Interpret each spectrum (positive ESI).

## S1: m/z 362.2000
223.1694,10000 <C14H23O2+> | 95.0855,7222 <C7H11+> | 109.1012,6528 <C8H13+> | 187.1481,6377 <C14H19+> | 121.1012,6118 <C9H13+> | 163.1481,6040 <C12H19+> | 81.0700,5688 <C6H9+> | 205.1588,5151 <C14H21O+> | 122.0270,4937 <C3H8NO2S+> | 93.0699,4338 <C7H9+> | 107.0855,4246 <C8H11+> | 88.0393,4075 <C3H6NO2+> | 99.0440,3887 <C5H7O2+> | 67.0546,3765 <C5H7+> | 149.0961,2856 <C10H13O+> | 307.2372,2605 | 344.1895,2520 <C17H30NO4S+ (loss of H2O)> | 131.0855,2429 <C10H11+> | 145.1011,2328 <C11H13+> | 135.0804,2122 <C9H11O+> | 119.0855,2087 <C9H11+> | 71.0494,2029 <C4H7O+> | 123.1168,1949 <C9H15+> | 79.0544,1942 <C6H7+> | 123.0806,1908 <C8H11O+> | 362.1984,1819 <C17H32NO5S+ precursor> | 137.0961,1678 <C9H13O+> | 167.1065,1542 <C10H15O2+>
Annotation: Ion C17H32NO5S+, likely [M+H]+ of C17H31NO5S; structure open. Observed at 3.7 min.

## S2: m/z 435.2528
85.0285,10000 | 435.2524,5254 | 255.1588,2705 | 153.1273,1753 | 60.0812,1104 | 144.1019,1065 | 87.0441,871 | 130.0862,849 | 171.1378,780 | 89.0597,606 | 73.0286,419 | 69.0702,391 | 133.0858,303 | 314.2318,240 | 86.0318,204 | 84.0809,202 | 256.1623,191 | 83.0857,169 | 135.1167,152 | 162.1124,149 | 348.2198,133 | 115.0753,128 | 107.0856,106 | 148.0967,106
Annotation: Fragments with one fitting formula: 171.1378 C10H19O2+, 153.1273 C10H17O+, 144.1019 C7H14NO2+, 130.0862 C6H12NO2+, 89.0597 C4H9O2+, 87.0441 C4H7O2+, 85.0285 C4H5O2+, 60.0812 C3H10N+. Often a marker: 85.0285 (the acylcarnitine marker); isomers are possible. Tentative formulas, best first: C20H39N2O6S+ 0.15. Observed at 3.7 min.

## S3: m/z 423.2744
351.2320,10000 <C24H31O2+ (loss of H8O4)> | 369.2425,7812 <C24H33O3+ (loss of 3 H2O)> | 89.0597,3918 | 243.1378,3835 | 323.2363,2585 <C23H31O+> | 333.2208,2440 <C24H29O+ (loss of H10O5)> | 305.2260,2404 <C23H29+> | 159.1168,2291 <C12H15+> | 387.2530,2286 <C24H35O4+ (loss of 2 H2O)> | 145.1011,2109 <C11H13+> | 197.1322,2056 <C15H17+> | 133.0860,1962 | 87.0441,1943 <C4H7O2+> | 211.1481,1932 <C16H19+> | 95.0855,1562 <C7H11+> | 229.1586,1510 <C16H21O+> | 223.1487,1432 <C17H19+> | 147.1166,1362 <C11H15+> | 199.1479,1331 <C15H19+> | 119.0855,1272 <C9H11+> | 121.1011,1241 <C9H13+> | 107.0855,1160 <C8H11+> | 269.1539,1108 | 195.1174,1104 <C15H15+> | 73.0287,1044 <C3H5O2+> | 81.0700,1005 <C6H9+> | 93.0699,988 <C7H9+> | 161.1324,977 <C12H17+>
Annotation: Tentative composition C24H39O6+. Likely class: Steroids and steroid derivatives. Observed at 3.7 min.
Chance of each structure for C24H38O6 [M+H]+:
- CC(CCC(=O)O)C1CCC2C3C(O)CC4CC(O)CCC4(C)C3C(O)C(=O)C12C, p=0.08
- CC(CCC(=O)O)C1CCC2C3C(=O)C(O)C4CC(O)CCC4(C)C3CC(O)C12C, p=0.05
- none of these, p=0.87

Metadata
Source: Homo sapiens
MS platform: Q Exactive
Study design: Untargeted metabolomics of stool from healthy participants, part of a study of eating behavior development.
Clinical group: healthy
Material: stool
Extract: ethanol-water (9:1)
Method: C18 RP-UHPLC, Q Exactive, positive mode
Study: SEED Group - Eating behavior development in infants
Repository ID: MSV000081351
